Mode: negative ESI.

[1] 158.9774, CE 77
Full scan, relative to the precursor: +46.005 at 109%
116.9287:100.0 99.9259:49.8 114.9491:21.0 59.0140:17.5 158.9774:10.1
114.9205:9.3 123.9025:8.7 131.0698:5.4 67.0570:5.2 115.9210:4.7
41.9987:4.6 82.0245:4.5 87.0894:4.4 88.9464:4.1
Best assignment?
The ion is C7H5Cl2-. Possibly formed in the source. Some main peaks are unassigned, so the spectrum may be mixed. It comes off at 0.9 min.

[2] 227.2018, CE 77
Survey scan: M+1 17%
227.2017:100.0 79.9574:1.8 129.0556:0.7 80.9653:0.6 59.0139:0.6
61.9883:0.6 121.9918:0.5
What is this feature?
The ion is C14H27O2-. It comes off at 0.9 min.

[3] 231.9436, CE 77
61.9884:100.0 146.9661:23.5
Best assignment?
Reads as inorganic or metal-containing ion. It comes off at 0.9 min.

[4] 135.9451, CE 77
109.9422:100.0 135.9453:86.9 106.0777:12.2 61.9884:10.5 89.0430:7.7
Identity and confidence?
Reads as inorganic or metal-containing ion. The spectrum may be mixed. It comes off at 0.9 min.

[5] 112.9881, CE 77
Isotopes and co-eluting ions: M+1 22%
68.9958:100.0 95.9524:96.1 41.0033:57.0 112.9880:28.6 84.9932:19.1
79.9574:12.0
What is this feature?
Mass differences fit CO to 84.9932. Fragments with one fitting formula: 41.0033 C2HO-. It comes off at 0.9 min.

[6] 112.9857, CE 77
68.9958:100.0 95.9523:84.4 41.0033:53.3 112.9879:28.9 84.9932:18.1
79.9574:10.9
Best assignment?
Mass differences fit CO2 to 68.9958. Fragments with one fitting formula: 41.0033 C2HO-. The spectrum may be mixed. It comes off at 1.0 min.

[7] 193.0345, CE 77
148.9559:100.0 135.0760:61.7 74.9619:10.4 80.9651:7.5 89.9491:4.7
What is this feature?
Reads as inorganic or metal-containing ion. The spectrum may be mixed. It comes off at 1.0 min.

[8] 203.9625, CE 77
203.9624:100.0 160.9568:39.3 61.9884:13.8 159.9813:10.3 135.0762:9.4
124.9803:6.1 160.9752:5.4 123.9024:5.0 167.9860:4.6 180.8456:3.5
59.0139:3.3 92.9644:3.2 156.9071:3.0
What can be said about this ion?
Mass differences fit HCl to 167.9860, HNCO to 160.9568. It comes off at 1.0 min.

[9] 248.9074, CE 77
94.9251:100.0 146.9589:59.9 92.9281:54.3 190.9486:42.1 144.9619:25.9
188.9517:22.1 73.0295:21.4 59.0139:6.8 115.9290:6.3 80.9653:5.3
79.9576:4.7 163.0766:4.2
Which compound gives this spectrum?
Reads as inorganic or metal-containing ion. It comes off at 1.0 min.

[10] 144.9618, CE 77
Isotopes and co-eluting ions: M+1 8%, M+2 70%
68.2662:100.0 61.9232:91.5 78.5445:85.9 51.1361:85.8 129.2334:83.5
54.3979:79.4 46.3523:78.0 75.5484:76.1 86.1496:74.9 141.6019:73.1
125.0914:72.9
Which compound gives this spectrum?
The ion is C6H3Cl2-. Possibly formed in the source. Some main peaks are unassigned, so the spectrum may be mixed. It comes off at 1.0 min.

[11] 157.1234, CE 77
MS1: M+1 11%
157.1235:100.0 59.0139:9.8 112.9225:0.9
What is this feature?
Ion C9H17O2-, likely [M-H]- of C9H18O2; structure open. It comes off at 1.0 min.
Structure candidates for C9H18O2 [M-H]-, most likely first: 3-ethyl-3,4-dimethylpentanoic acid, CCC(C)(CC(=O)O)C(C)C, p=4%; 3,5,5-trimethyl-hexanoic acid, CC(CC(=O)O)CC(C)(C)C, p=4%; Heptyl acetate, CCCCCCCOC(C)=O, p=4%; something else, p=88%
Peaks: 59.0139 = C2H3O2- (loss of C7H14); 157.1235 = C9H17O2- precursor

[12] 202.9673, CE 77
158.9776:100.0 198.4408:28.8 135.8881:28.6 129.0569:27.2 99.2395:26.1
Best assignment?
Ion formula probably C8H5Cl2O2-. Some main peaks are unassigned, so the spectrum may be mixed. The spectrum may be mixed. It comes off at 1.0 min.

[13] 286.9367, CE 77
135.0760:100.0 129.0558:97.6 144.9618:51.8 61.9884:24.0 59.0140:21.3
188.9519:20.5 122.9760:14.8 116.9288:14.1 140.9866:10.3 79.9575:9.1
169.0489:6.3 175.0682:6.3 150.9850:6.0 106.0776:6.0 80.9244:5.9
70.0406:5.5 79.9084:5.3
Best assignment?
Reads as inorganic or metal-containing ion. This scan alone may not settle the call. It comes off at 1.0 min.

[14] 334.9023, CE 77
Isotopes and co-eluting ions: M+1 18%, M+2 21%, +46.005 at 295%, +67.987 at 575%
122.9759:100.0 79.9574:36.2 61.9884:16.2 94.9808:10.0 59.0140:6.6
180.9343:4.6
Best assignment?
Reads as inorganic or metal-containing ion. It comes off at 1.0 min.

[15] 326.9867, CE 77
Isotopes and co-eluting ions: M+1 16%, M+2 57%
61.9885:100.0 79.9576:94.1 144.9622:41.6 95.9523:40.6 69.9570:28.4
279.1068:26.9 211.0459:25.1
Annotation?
Reads as inorganic or metal-containing ion. It comes off at 1.1 min.

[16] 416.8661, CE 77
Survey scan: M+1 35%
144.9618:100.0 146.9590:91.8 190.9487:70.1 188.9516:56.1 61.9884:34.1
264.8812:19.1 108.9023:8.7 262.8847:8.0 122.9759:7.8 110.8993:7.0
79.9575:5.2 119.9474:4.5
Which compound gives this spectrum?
Reads as inorganic or metal-containing ion. It comes off at 1.1 min.

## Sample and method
Species: Mus musculus
Instrument: Thermo orbitrap exploris 240
Sample: treatment: 13C-labelled BCAA (Leu, Ile, Val) tracer; material: differentiated brown adipocytes; time: 6 h; genotype: control (empty vector); Cell; chromatography: HILIC; ACQUITY UPLC BEH Amide (100 × 2.1mm, 1.7um)
Data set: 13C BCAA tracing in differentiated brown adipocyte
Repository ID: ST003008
